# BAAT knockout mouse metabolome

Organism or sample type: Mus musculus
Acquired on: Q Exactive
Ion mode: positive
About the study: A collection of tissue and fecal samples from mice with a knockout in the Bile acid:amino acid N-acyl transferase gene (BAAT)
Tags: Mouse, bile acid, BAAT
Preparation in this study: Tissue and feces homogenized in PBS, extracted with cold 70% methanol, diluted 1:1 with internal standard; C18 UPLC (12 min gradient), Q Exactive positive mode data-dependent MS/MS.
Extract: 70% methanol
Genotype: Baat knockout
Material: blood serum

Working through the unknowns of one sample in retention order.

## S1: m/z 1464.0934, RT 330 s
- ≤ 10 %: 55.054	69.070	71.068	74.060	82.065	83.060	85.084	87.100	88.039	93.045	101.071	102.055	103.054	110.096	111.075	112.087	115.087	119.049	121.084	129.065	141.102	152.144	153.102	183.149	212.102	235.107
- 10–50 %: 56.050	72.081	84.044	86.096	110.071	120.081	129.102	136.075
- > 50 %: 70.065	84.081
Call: Small ions: 141.102 C7H13N2O+, 136.075 C8H10NO+, 129.102 C6H13N2O+, 120.081 C8H10N+, 115.087 C5H11N2O+, 110.071 C5H8N3+, 93.045 C5H5N2+, 86.096 C5H12N+, 84.081 C5H10N+, 84.044 C4H6NO+, 83.060 C4H7N2+, 74.060 C3H8NO+, 72.081 C4H10N+, 70.065 C4H8N+, 69.070 C5H9+, 56.050 C3H6N+, 55.054 C4H7+.

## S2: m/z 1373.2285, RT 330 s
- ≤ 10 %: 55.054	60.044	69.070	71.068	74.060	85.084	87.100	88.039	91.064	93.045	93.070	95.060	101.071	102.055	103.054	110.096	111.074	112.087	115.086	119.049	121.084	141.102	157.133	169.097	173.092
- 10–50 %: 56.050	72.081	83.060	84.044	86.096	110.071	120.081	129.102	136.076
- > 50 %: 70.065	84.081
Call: Small ions: 136.076 C8H10NO+, 129.102 C6H13N2O+, 120.081 C8H10N+, 110.071 C5H8N3+, 103.054 C8H7+, 93.045 C5H5N2+, 86.096 C5H12N+, 84.081 C5H10N+, 84.044 C4H6NO+, 83.060 C4H7N2+, 74.060 C3H8NO+, 72.081 C4H10N+, 70.065 C4H8N+, 69.070 C5H9+, 56.050 C3H6N+, 55.054 C4H7+.

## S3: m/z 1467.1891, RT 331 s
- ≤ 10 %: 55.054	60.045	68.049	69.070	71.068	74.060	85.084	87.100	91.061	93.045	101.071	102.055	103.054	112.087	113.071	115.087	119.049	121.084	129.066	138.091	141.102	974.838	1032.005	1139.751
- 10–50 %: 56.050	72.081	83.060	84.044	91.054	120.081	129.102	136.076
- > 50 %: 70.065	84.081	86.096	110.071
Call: Small ions: 136.076 C8H10NO+, 129.102 C6H13N2O+, 120.081 C8H10N+, 115.087 C5H11N2O+, 110.071 C5H8N3+, 103.054 C8H7+, 102.055 C4H8NO2+, 101.071 C4H9N2O+, 93.045 C5H5N2+, 91.054 C7H7+, 86.096 C5H12N+, 84.081 C5H10N+, 84.044 C4H6NO+, 83.060 C4H7N2+, 74.060 C3H8NO+, 72.081 C4H10N+, 70.065 C4H8N+, 56.050 C3H6N+, 55.054 C4H7+.
